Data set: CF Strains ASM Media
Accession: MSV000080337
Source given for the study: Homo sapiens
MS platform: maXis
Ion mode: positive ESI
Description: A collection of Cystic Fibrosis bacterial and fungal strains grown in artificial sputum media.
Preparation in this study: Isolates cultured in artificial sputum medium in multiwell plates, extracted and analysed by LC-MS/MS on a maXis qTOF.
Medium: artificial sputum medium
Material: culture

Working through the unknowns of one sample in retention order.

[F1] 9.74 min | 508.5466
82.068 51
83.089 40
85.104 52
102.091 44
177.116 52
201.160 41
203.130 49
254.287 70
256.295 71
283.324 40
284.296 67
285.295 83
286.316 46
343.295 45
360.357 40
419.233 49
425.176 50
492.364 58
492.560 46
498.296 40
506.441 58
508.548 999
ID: Tentative composition C34H70NO+. A better scan would help confirm this.

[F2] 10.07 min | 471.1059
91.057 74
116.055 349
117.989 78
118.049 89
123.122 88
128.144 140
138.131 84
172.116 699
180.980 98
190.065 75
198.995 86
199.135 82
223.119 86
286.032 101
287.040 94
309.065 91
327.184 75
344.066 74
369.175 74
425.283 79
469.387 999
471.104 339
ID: Tentative composition C26H16N4NaO4+. Another ion of the same compound would help confirm this.

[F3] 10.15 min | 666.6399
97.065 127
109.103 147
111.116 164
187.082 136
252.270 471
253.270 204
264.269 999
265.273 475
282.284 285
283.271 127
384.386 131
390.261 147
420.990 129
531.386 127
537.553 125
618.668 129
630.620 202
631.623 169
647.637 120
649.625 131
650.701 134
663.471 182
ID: C42H84NO4+; most likely C42H83NO4 as [M+H]+. No structure assigned. Much of the strong signal is not assigned to this ion.

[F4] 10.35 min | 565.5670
97.099 30
281.295 134 C18H37N2+
282.280 936 C18H36NO+
283.283 247
284.293 48 C18H38NO+
299.304 230 C18H39N2O+
300.310 70
307.107 54
309.326 226 C20H41N2+
310.310 999 C20H40NO+
311.316 217
312.320 50
327.337 197 C20H43N2O+
328.341 104
363.173 57
364.182 31
419.230 50
420.234 39
475.299 33
492.558 32
562.330 46
565.565 87 precursor
ID: [M+H]+ of C36H72N2O2; probably N-[2-(hexadecanoylamino)ethyl]octadecanamide, CCCCCCCCCCCCCCCCCC(=O)NCCNC(=O)CCCCCCCCCCCCCCC or a near isomer. Confidence 0.71.
Possible structures for C36H72N2O2 [M+H]+ (probability): 71% N-[2-(hexadecanoylamino)ethyl]octadecanamide, CCCCCCCCCCCCCCCCCC(=O)NCCNC(=O)CCCCCCCCCCCCCCC; 29% none of these

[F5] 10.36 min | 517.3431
91.057 79
101.058 87
200.062 84
218.246 96
251.045 526 C12H12O4P+
252.046 82
293.948 97
307.107 663 C16H20O4P+
308.111 174
325.121 75
347.811 79
363.174 999 C20H28O4P+
364.176 321
365.174 92
366.172 116
397.365 83
419.231 128
420.242 82
475.360 93
515.350 441
515.449 80
517.343 115 precursor
ID: Tentative composition C31H50O4P+. Another ion of the same compound would help confirm this. Confidence 0.65.

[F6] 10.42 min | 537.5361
90.981 30
97.112 30
124.942 29
194.858 29
232.094 30
264.270 48 C18H34N+
266.273 32
280.198 37
281.295 124 C18H37N2+
282.279 999 C18H36NO+
283.285 231
284.299 65
293.216 31
299.306 257 C18H39N2O+
300.309 67
363.178 31
439.856 29
453.789 42
497.279 73
498.276 33
499.279 35
537.537 31 precursor
ID: [M+H]+ of C34H68N2O2; a weak lead is N-[2-(hexadecanoylamino)ethyl]hexadecanamide, CCCCCCCCCCCCCCCC(=O)NCCNC(=O)CCCCCCCCCCCCCCC or something close to it. A better scan would help confirm this. Confidence 0.56.
Possible structures for C34H68N2O2 [M+H]+ (probability): 56% N-[2-(hexadecanoylamino)ethyl]hexadecanamide, CCCCCCCCCCCCCCCC(=O)NCCNC(=O)CCCCCCCCCCCCCCC; 3% 2-hexyl-N-[2-(2-hexyldecanoylamino)ethyl]decanamide, CCCCCCCCC(CCCCCC)C(=O)NCCNC(=O)C(CCCCCC)CCCCCCCC; 41% none of these

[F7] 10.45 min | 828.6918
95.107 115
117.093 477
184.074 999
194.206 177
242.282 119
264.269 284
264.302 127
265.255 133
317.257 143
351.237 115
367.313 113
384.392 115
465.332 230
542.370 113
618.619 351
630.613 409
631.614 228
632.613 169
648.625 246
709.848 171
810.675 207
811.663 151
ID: Precursor loses NH3 to 811.663, C6H12O6 to 648.625. Formula: undetermined. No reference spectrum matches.

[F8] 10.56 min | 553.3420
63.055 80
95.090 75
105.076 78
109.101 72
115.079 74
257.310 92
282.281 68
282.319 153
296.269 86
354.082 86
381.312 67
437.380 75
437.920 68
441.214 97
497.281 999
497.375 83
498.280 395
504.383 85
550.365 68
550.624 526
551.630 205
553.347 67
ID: Precursor loses C4H8 to 497.281. Small ions: 109.101 C8H13+. Formula: undetermined. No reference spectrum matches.

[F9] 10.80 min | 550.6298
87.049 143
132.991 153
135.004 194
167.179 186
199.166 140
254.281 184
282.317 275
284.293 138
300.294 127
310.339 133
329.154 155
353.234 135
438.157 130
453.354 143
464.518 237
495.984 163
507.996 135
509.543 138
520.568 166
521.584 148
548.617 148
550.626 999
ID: Tentative composition C38H80N+. Much of the strong signal is not assigned to this ion.

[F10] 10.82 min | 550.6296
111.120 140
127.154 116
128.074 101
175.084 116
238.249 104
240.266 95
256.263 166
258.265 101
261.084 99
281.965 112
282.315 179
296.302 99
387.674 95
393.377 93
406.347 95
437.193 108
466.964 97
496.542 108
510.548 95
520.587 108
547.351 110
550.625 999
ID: Tentative composition C38H80N+. Much of the strong signal is not assigned to this ion.

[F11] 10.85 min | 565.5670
85.103 136
101.068 113
184.894 116
189.165 120 C14H21+
238.906 146
264.268 199 C18H34N+
277.218 115 C18H29O2+
280.261 158 C18H34NO+
281.290 407
282.281 999 C18H36NO+
283.282 478
299.306 446 C18H39N2O+
300.312 118
309.330 245
310.311 863 C20H40NO+
311.316 415
327.337 247 C20H43N2O+
328.342 203
497.269 120
520.545 162 C35H70NO+ (CH3NO lost)
523.576 140
562.336 130
ID: Tentative composition C36H73N2O2+. Confidence 0.60.
Possible structures for C36H72N2O2 [M+H]+ (probability): 32% N-[2-(hexadecanoylamino)ethyl]octadecanamide, CCCCCCCCCCCCCCCCCC(=O)NCCNC(=O)CCCCCCCCCCCCCCC; 7% N-[4-(hexadecanoylamino)butyl]hexadecanamide, CCCCCCCCCCCCCCCC(=O)NCCCCNC(=O)CCCCCCCCCCCCCCC; 61% none of these

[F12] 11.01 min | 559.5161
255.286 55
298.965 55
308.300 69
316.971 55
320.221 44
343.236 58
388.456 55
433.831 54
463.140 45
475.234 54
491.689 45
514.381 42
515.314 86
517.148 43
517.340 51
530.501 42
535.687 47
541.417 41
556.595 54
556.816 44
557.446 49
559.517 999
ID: Tentative composition C34H68N2NaO2+. Another ion of the same compound would help confirm this.

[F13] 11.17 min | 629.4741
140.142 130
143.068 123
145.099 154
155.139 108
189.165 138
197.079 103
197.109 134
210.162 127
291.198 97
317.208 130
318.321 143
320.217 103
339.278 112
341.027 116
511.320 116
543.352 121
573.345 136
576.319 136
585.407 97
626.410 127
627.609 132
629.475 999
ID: Tentative composition C37H66NaO6+. A better scan would help confirm this.

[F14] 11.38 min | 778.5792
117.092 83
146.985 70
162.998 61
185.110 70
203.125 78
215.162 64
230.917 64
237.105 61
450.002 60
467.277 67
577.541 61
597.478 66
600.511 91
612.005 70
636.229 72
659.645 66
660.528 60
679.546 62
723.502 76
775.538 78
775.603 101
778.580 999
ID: Composition C43H81NNaO9+; not identified further. Another ion of the same compound would help confirm this.

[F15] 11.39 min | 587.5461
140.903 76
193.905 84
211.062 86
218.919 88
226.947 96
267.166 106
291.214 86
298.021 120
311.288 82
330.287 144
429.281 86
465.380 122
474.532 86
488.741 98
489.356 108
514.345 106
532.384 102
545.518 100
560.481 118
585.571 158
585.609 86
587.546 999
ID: Tentative composition C36H72N2NaO2+. Another ion of the same compound would help confirm this.

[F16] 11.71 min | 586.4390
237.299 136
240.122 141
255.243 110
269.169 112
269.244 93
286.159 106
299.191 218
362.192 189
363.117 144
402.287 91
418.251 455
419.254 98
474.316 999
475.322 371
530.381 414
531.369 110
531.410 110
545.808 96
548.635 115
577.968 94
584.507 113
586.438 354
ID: Tentative composition C38H56N3O2+. A better scan would help confirm this.

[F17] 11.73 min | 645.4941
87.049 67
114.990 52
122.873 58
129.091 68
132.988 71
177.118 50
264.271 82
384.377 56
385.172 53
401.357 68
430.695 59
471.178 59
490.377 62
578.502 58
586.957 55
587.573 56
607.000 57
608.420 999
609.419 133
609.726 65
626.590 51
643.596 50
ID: Tentative composition C35H70N2O6P+. A better scan would help confirm this. Much of the strong signal is not assigned to this ion.

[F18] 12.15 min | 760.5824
131.102 158
157.121 246 C9H17O2+
178.116 99
184.074 999
184.111 112
185.075 93
301.297 93
342.162 112
355.115 106
359.037 97
455.451 110
475.343 115
619.513 136
620.533 99 C35H75NO5P+
627.028 134
633.510 123
689.537 89
702.646 99
756.492 123
757.389 97
757.489 93
757.573 143
ID: Tentative composition C42H83NO8P+. Likely class: Glycerophospholipids. Confidence 0.77.

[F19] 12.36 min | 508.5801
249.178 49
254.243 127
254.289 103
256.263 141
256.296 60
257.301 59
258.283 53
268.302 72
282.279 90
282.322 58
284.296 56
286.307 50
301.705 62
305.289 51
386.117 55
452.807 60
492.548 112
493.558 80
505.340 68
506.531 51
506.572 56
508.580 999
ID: Tentative composition C35H74N+. A better scan would help confirm this.

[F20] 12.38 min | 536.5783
88.089 16
100.075 12 C5H10NO+
111.080 11 C7H11O+
251.106 13
264.272 16
268.298 16 C18H38N+
270.322 16
271.319 12
281.300 16
282.279 33 C18H36NO+
283.283 22
284.297 155 C18H38NO+
285.301 43
285.334 11
308.361 11
384.429 11
451.407 12
453.786 11
487.794 12
533.327 13
533.365 13
536.578 999 precursor
ID: [M+H]+ of C36H73NO; a weak lead is N-octadecyloctadecanamide, CCCCCCCCCCCCCCCCCCNC(=O)CCCCCCCCCCCCCCCCC or something close to it. Confidence 0.68.
Possible structures for C36H73NO [M+H]+ (probability): 68% N-octadecyloctadecanamide, CCCCCCCCCCCCCCCCCCNC(=O)CCCCCCCCCCCCCCCCC; 32% none of these

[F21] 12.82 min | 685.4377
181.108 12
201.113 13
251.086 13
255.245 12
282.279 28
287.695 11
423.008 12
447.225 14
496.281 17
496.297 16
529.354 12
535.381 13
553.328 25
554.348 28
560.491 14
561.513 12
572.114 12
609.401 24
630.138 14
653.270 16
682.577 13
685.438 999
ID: Composition C42H63NaO4P+; not identified further. Another ion of the same compound would help confirm this.

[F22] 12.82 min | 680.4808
90.978 80
228.836 78
261.171 71
310.315 72
439.204 301 C26H32O4P+
440.141 111
440.217 77
495.266 999 C30H40O4P+
496.278 250
497.271 202
551.330 760 C34H48O4P+
552.334 400
553.334 80
553.413 80
560.493 122
607.395 705 C38H56O4P+ (C4H11N lost)
608.396 418
609.394 129
663.451 535 C42H64O4P+ (NH3 lost)
664.452 273 C41H63NO4P+ (CH4 lost)
665.458 80
677.414 198
ID: Tentative composition C42H67NO4P+. Confidence 0.75.
